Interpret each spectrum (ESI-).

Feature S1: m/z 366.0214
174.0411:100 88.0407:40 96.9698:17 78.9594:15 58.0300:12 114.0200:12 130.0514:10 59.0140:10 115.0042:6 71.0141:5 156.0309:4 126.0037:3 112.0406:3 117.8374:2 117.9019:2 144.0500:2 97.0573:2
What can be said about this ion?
No annotation. Retention 1.2 min. Collision energy 40.

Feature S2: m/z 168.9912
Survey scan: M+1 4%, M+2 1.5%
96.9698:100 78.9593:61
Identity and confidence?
[M-H]- of C3H7O6P; best candidate, uncertain: Glyceraldehyde 3-phosphate, O=CC(O)COP(=O)(O)O. Retention 1.2 min. Collision energy 40.
Assigned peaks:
- 78.9593 O3P- (C3H6O3 lost)
- 96.9698 H2O4P- (C3H4O2 lost)
Possible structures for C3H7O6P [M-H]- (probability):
- Glyceraldehyde 3-phosphate, O=CC(O)COP(=O)(O)O (0.61)
- something else (0.39)

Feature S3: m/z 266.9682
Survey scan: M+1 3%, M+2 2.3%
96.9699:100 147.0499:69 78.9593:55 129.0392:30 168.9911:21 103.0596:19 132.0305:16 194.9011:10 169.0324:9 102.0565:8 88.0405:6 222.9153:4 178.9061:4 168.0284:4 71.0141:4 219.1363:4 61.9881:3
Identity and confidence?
Ion formula probably C3H9O10P2-. Retention 1.2 min. Collision energy 40.
Assigned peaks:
- 78.9593 O3P- (C3H9O7P lost)
- 96.9699 H2O4P- (C3H7O6P lost)
- 168.9911 C3H6O6P- (H3PO4 lost)

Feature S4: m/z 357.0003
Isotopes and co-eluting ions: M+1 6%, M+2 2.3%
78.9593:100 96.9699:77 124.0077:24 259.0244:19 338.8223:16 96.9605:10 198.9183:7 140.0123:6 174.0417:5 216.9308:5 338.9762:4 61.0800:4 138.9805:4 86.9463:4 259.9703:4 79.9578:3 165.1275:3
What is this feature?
Likely inorganic or metal-containing ion. Retention 1.2 min. Collision energy 40.

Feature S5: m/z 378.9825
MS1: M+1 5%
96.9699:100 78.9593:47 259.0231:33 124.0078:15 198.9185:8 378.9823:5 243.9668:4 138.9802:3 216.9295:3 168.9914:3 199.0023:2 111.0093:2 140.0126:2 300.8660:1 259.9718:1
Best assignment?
Likely inorganic or metal-containing ion. Retention 1.2 min. Collision energy 40.

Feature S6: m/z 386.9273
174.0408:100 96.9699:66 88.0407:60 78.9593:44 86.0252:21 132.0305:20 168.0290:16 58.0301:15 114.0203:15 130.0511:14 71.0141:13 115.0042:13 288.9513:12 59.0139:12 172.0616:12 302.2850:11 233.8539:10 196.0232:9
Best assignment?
No annotation. The spectrum may be mixed. Retention 1.2 min. Collision energy 40.

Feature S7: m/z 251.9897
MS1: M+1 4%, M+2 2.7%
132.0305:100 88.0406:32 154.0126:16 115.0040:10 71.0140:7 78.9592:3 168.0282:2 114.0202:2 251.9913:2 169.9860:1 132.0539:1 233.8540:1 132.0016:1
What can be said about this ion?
Neutral losses: H3PO4 to 154.0126. Retention 1.2 min. Collision energy 40.

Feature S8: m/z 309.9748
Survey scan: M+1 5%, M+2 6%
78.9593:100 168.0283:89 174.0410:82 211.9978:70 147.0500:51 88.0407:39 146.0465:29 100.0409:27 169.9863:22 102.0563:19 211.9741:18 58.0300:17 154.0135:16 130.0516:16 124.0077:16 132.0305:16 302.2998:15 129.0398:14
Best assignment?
Neutral losses: H3PO4 to 211.9978. Retention 1.2 min. Collision energy 40.

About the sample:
Organism or sample type: Mus musculus
Acquired on: Thermo Q Exactive HF hybrid Orbitrap
Genotype: FMR1 knockout
Material: anterior cingulate cortex
Sample: treatment: KO; sample source: Anterior Cingulate Cortex; chromatography: Reversed phase; Thermo Hypersil GOLD aQ (100 x 2.1mm,1.9um)
Data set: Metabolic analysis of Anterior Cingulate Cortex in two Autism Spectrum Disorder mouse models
